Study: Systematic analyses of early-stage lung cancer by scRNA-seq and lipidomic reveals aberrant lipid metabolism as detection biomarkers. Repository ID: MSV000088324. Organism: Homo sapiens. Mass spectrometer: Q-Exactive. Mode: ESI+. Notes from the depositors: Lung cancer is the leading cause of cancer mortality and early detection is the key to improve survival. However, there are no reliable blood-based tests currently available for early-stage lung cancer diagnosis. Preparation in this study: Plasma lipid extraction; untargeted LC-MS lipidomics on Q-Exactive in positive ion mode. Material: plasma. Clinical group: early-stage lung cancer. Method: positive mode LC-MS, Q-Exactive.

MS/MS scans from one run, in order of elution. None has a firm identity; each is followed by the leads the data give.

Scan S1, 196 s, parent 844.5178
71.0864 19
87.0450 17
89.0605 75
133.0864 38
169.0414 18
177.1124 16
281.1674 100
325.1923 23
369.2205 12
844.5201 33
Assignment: By mass alone: 89.0605 C4H9O2+, 87.0450 C4H7O2+, 71.0864 C5H11+.

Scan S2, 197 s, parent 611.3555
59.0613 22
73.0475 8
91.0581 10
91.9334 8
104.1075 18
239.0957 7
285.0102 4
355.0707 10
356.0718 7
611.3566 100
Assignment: By mass alone: 104.1075 C5H14NO+, 59.0613 C2H7N2+.

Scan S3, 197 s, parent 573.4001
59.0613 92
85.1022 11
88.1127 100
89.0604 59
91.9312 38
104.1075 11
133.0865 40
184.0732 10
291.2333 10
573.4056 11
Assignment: Best ion formula, uncertain: C31H57O9+. Some main peaks are unassigned, so the spectrum may be mixed.

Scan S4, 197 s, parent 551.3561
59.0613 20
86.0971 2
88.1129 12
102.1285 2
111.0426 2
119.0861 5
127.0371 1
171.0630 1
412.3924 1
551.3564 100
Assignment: Best ion formula, uncertain: C29H52NaO8+. This ion alone may not settle the call.

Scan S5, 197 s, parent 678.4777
71.0864 34 C5H11+
85.1020 21 C6H13+
87.0448 19 C4H7O2+
89.0604 100 C4H9O2+
121.0651 20 C8H9O+
133.0863 54 C6H13O3+
247.2058 22 C17H27O+
291.2327 25 C19H31O2+
661.4526 32 C35H65O11+ (NH3 lost)
678.4788 43 C35H68NO11+ (precursor)
Assignment: Tentatively CC(C)CCCCCCc1ccc(OCCOCCOCCOCCOCCOCCOCCOCCOCCOCCO)cc1 or a related isomer (C35H64O11, [M+NH4]+). Class: Phenol ethers. (p = 0.52).
Structure candidates for C35H64O11 [M+NH4]+, most likely first: CCCCCCCCCc1ccc(OCCOCCOCCOCCOCCOCCOCCOCCOCCOCCO)cc1, p=0.29; CCCCCCC(C)(C)c1ccc(OCCOCCOCCOCCOCCOCCOCCOCCOCCOCCO)cc1, p=0.14; CC(C)C(C)CC(C)(C)c1ccc(OCCOCCOCCOCCOCCOCCOCCOCCOCCOCCO)cc1, p=0.06; CC(C)CCCCCCc1ccc(OCCOCCOCCOCCOCCOCCOCCOCCOCCOCCO)cc1, p=0.03; not listed, p=0.48

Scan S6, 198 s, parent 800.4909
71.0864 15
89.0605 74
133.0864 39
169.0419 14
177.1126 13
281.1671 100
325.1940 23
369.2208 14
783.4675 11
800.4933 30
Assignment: Mass differences fit NH3 to 783.4675. By mass alone: 89.0605 C4H9O2+, 71.0864 C5H11+.

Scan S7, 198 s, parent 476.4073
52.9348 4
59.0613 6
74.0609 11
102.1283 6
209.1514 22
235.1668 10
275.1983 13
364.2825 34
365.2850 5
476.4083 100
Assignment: By mass alone: 102.1283 C6H16N+, 74.0609 C3H8NO+, 59.0613 C2H7N2+.

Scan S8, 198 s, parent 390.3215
57.0708 13 C4H9+
71.0864 29 C5H11+
81.0707 18 C6H9+
83.0863 13 C6H11+
95.0862 24 C7H11+
149.0237 100
155.1433 17 C10H19O+
167.0340 11
355.2849 79 C21H39O4+ (H2O + NH3 lost)
356.2886 16
Assignment: Likely formula C21H40O5 ([M+NH4]+, ion C21H44NO5+). (p = 0.99)

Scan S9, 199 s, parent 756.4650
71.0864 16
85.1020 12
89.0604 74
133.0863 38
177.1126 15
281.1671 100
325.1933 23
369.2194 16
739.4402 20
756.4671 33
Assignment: Mass differences fit NH3 to 739.4402. By mass alone: 89.0604 C4H9O2+, 85.1020 C6H13+, 71.0864 C5H11+.

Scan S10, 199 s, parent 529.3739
57.0708 41 C4H9+
59.0613 100
71.0864 56 C5H11+
85.1019 39 C6H13+
88.1128 43
89.0605 36
101.0603 19 C5H9O2+
129.0552 20 C6H9O3+
133.0863 22
311.2592 18 C19H35O3+
Assignment: Best ion formula, uncertain: C29H53O8+. (p = 0.81)

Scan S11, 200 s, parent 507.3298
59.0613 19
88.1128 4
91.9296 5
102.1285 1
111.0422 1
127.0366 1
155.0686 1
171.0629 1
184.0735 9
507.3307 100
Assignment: By mass alone: 102.1285 C6H16N+, 88.1128 C5H14N+, 59.0613 C2H7N2+.

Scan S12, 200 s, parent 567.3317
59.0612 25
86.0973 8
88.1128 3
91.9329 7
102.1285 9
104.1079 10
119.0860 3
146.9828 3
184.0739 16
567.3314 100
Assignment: By mass alone: 119.0860 C9H11+, 104.1079 C5H14NO+, 102.1285 C6H16N+, 88.1128 C5H14N+, 86.0973 C5H12N+, 59.0612 C2H7N2+.

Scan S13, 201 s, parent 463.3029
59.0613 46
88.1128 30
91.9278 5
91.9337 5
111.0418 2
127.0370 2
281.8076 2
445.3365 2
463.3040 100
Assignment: Ion formula C25H44NaO6+; adduct and structure open. This ion alone may not settle the call.

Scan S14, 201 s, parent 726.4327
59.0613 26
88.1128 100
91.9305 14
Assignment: By mass alone: 88.1128 C5H14N+, 59.0613 C2H7N2+.

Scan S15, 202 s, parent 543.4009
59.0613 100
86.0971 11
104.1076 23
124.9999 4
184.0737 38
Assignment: By mass alone: 104.1076 C5H14NO+, 86.0971 C5H12N+, 59.0613 C2H7N2+.
